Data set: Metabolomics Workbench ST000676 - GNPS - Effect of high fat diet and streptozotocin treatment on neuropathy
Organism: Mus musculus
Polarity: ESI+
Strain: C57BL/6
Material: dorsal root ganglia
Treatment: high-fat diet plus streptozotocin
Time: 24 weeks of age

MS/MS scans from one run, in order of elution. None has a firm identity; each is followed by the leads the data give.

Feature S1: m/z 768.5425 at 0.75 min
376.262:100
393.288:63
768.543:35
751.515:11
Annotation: Tentative composition C42H70N7O6+. Another ion of the same compound would help confirm this. (p = 0.66).
Annotated peaks: 751.515 = C42H67N6O6+ (NH3 lost) | 768.543 = precursor

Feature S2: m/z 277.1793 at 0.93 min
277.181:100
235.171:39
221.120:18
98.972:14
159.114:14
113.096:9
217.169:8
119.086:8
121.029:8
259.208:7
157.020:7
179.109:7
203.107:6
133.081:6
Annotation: Tentative composition C17H25O3+. This scan alone may not settle the call.

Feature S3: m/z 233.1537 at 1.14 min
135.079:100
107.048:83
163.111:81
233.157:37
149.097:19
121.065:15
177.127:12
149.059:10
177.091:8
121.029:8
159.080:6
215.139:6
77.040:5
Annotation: Tentative composition C15H21O2+. This scan alone may not settle the call. (p = 0.71).
Annotated peaks: 107.048 = C7H7O+ (C8H14O lost) | 121.029 = C7H5O2+ (C8H16 lost) | 121.065 = C8H9O+ (C7H12O lost) | 149.059 = C9H9O2+ (C6H12 lost) | 149.097 = C10H13O+ (C5H8O lost) | 159.080 = C11H11O+ (C4H10O lost) | 163.111 = C11H15O+ (C4H6O lost) | 177.091 = C11H13O2+ (C4H8 lost) | 177.127 = C12H17O+ (C3H4O lost)

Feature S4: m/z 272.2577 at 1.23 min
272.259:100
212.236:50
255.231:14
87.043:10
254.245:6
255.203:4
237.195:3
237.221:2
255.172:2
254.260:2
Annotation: Tentative composition C16H34NO2+. This scan alone may not settle the call. (p = 0.70).
Annotated peaks: 87.043 = C4H7O2+ (C12H27N lost) | 212.236 = C14H30N+ (C2H4O2 lost) | 237.221 = C16H29O+ (H2O + NH3 lost) | 255.231 = C16H31O2+ (NH3 lost) | 272.259 = precursor

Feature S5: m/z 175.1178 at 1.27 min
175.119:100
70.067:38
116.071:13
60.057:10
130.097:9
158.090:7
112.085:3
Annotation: Neutral losses: NH3 to 158.090. Low-mass fragments fit 116.071 C5H10NO2+.

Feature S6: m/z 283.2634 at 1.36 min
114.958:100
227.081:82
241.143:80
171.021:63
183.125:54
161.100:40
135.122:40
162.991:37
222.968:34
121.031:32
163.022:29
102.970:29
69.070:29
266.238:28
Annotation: Tentative composition C18H35O2+. This scan alone may not settle the call.

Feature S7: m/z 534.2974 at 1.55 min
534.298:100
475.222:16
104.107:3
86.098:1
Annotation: Likely formula C24H50NO7P ([M+K]+, ion C24H50KNO7P+). (p = 0.83).
Annotated peaks: 104.107 = C5H14NO+ | 475.222 = C21H41KO7P+ (C3H9N lost) | 534.298 = precursor

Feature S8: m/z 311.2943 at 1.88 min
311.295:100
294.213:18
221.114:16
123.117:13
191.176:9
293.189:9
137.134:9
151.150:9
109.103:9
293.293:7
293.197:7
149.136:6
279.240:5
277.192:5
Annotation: Tentative composition C20H39O2+. This scan alone may not settle the call.

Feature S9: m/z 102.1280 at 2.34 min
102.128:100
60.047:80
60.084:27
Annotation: Tentative composition C6H16N+.

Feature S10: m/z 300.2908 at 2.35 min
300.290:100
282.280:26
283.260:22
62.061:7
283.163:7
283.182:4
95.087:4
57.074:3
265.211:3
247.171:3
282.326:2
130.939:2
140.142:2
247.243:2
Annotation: Tentatively Palmitoylethanolamide, CCCCCCCCCCCCCCCC(=O)NCCO or a related isomer (C18H37NO2, [M+H]+).

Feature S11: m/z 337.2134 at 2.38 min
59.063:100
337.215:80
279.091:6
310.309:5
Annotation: Tentative composition C18H29N2O4+. Much of the strong signal is not assigned to this ion.

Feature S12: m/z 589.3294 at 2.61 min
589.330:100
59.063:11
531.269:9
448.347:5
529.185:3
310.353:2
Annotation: Tentative composition C35H45N2O6+. Another ion of the same compound would help confirm this.

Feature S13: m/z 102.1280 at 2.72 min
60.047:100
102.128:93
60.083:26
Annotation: Tentative composition C6H16N+.

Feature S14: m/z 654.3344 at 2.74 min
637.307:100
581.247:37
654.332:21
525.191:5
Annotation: [M+NH4]+ of C33H50O8P2; best candidate, uncertain: CC(C)(C)c1ccc(OP2(=O)OCC3(CO2)COP(=O)(Oc2ccc(C(C)(C)C)cc2C(C)(C)C)OC3)c(C(C)(C)C)c1. (p = 0.61).
Annotated peaks: 581.247 = C29H43O8P2+ (C4H11N lost) | 637.307 = C33H51O8P2+ (NH3 lost) | 654.332 = precursor
Structure candidates for C33H50O8P2 [M+NH4]+, most likely first: CC(C)(C)c1ccc(OP2(=O)OCC3(CO2)COP(=O)(Oc2ccc(C(C)(C)C)cc2C(C)(C)C)OC3)c(C(C)(C)C)c1 (0.61) | none of these (0.39)

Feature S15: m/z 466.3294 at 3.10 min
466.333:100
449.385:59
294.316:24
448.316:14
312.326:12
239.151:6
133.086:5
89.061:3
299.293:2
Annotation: The ion is C23H49NO6P+.

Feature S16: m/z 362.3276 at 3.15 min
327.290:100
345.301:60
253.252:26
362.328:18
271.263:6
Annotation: Likely the lipid MG 17:0 (C20H40O4, [M+NH4]+). (p = 0.83).
Annotated peaks: 253.252 = C17H33O+ (C3H11NO3 lost) | 271.263 = C17H35O2+ (C3H9NO2 lost) | 327.290 = C20H39O3+ (H2O + NH3 lost) | 345.301 = C20H41O4+ (NH3 lost) | 362.328 = precursor

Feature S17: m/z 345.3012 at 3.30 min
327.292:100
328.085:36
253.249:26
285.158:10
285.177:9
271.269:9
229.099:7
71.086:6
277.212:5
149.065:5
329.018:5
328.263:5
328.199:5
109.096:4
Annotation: A weak lead: MG 17:0, C20H40O4, [M+H]+. (p = 0.51).
Annotated peaks: 71.086 = C5H11+ | 327.292 = C20H39O3+ (H2O lost)

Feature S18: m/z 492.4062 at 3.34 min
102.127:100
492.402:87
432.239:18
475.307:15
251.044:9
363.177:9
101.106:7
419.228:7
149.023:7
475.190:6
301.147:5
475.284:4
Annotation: Tentative composition C30H54NO4+. This scan alone may not settle the call. (p = 0.80).
Annotated peaks: 149.023 = C8H5O3+ | 492.402 = precursor

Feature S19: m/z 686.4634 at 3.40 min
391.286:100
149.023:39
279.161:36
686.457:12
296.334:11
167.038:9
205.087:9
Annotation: Tentative composition C40H64NO8+. Another ion of the same compound would help confirm this. (p = 0.54).
Annotated peaks: 149.023 = C8H5O3+ | 205.087 = C12H13O3+ | 279.161 = C16H23O4+ | 391.286 = C24H39O4+ | 686.457 = precursor

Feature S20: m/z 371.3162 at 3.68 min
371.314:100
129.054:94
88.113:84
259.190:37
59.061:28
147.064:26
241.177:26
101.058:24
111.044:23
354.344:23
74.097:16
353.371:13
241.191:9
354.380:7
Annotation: Likely formula C22H42O4 ([M+H]+, ion C22H43O4+).

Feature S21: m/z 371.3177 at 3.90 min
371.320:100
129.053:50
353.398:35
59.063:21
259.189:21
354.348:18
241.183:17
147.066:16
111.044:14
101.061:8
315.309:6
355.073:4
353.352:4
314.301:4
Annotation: No confident match or formula.

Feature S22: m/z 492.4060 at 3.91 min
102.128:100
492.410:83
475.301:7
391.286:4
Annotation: Formula candidates: C30H54NO4+ 0.64. Top candidate: [M+H]+ of C30H53NO4. If C30H54NO4+: peaks explained: 391.286 C24H39O4+, 102.128 C6H16N+.

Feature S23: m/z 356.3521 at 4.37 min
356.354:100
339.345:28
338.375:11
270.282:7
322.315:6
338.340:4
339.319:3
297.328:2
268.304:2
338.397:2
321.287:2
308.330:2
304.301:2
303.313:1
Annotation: Tentative composition C22H46NO2+. This scan alone may not settle the call.

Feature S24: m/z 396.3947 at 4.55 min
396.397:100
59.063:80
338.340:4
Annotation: Tentative composition C24H50N3O+. Another ion of the same compound would help confirm this.

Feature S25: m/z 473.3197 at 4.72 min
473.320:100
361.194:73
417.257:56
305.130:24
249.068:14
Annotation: Tentative composition C29H46O3P+. Class: Benzene and substituted derivatives. (p = 0.72).
Annotated peaks: 249.068 = C13H14O3P+ | 305.130 = C17H22O3P+ (C12H24 lost) | 361.194 = C21H30O3P+ (C8H16 lost) | 417.257 = C25H38O3P+ (C4H8 lost) | 473.320 = precursor
Structure candidates for C29H45O3P [M+H]+, most likely first: CC(C)(C)c1ccc(OP(C)(=O)Oc2ccc(C(C)(C)C)cc2C(C)(C)C)c(C(C)(C)C)c1 (0.30) | bis(2,4-ditert-butylphenyl) methyl phosphite, COP(Oc1ccc(C(C)(C)C)cc1C(C)(C)C)Oc1ccc(C(C)(C)C)cc1C(C)(C)C (0.11) | Cc1cc(C(C)(C)C)c(OP(O)Oc2ccc(C(C)(C)C)cc2C(C)(C)C)c(C(C)(C)C)c1 (0.04) | Cc1cc(C(C)(C)C)cc(C(C)(C)C)c1OP(O)Oc1ccc(C(C)(C)C)cc1C(C)(C)C (0.03) | none of these (0.52)

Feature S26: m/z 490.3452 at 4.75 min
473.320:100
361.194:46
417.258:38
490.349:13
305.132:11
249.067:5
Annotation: Tentative composition C29H49NO3P+. (p = 0.78).
Annotated peaks: 249.067 = C13H14O3P+ | 305.132 = C17H22O3P+ (C12H27N lost) | 361.194 = C21H30O3P+ (C8H19N lost) | 417.258 = C25H38O3P+ (C4H11N lost) | 473.320 = C29H46O3P+ (NH3 lost) | 490.349 = precursor
Structure candidates for C29H45O3P [M+NH4]+, most likely first: bis(2,4-ditert-butylphenyl) methyl phosphite, COP(Oc1ccc(C(C)(C)C)cc1C(C)(C)C)Oc1ccc(C(C)(C)C)cc1C(C)(C)C (0.30) | CC(C)(C)c1ccc(OP(C)(=O)Oc2ccc(C(C)(C)C)cc2C(C)(C)C)c(C(C)(C)C)c1 (0.11) | none of these (0.59)

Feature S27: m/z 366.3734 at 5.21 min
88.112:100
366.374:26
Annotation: Likely formula C24H47NO ([M+H]+, ion C24H48NO+). This scan alone may not settle the call. (p = 0.72).
Annotated peaks: 88.112 = C5H14N+ | 366.374 = precursor
Structure candidates for C24H47NO [M+H]+, most likely first: N-pentylnonadec-9-enamide, CCCCCCCCCC=CCCCCCCCC(=O)NCCCCC (0.13) | none of these (0.87)

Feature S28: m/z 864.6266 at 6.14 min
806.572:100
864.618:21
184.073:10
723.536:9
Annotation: Tentative composition C46H88NO13+. The selected precursor is its M+2 isotope peak.

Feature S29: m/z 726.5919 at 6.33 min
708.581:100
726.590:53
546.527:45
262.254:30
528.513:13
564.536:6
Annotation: A weak lead: HexCer 36:2;O2, C42H79NO8, [M+H]+. (p = 0.63).
Annotated peaks: 262.254 = C18H32N+ | 528.513 = C36H66NO+ (C6H14O7 lost) | 546.527 = C36H68NO2+ (C6H12O6 lost) | 564.536 = C36H70NO3+ (C6H10O5 lost) | 708.581 = C42H78NO7+ (H2O lost) | 726.590 = precursor
